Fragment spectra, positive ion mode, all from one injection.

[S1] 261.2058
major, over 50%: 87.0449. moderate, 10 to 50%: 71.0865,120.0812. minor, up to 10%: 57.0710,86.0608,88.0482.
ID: Candidate ion formulas, none certain: C14H29O4+ 0.61. Top candidate: [M+H]+ of C14H28O4. Small ions: 87.0449 C4H7O2+, 71.0865 C5H11+. Observed at 869 s.

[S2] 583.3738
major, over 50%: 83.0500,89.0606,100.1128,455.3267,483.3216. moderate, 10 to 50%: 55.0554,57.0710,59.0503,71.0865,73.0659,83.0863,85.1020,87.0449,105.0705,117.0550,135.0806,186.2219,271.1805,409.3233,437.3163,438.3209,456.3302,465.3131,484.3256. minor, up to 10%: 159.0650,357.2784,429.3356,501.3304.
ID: Candidate ion formulas, none certain: C34H51N2O6+ 0.31. Neutral losses: C6H10O4 to 437.3163. Small ions: 105.0705 C8H9+, 100.1128 C6H14N+, 89.0606 C4H9O2+, 83.0500 C5H7O+, 71.0865 C5H11+. Possible markers: 89.0606 (polyethylene glycol unit). Observed at 871 s.

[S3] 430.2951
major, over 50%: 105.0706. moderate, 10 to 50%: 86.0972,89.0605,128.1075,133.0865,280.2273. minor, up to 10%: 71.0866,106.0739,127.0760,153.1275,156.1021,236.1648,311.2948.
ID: Best ion formula, uncertain: C26H40NO4+. (p = 0.83). Observed at 874 s.

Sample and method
Species: Fusarium fujikuroi
Acquired on: Q Exactive
Medium: low-nitrogen ICI medium (6 mM NH4NO3)
Treatment: unconditioned medium control
Material: culture extract
Study: Fusarium
MassIVE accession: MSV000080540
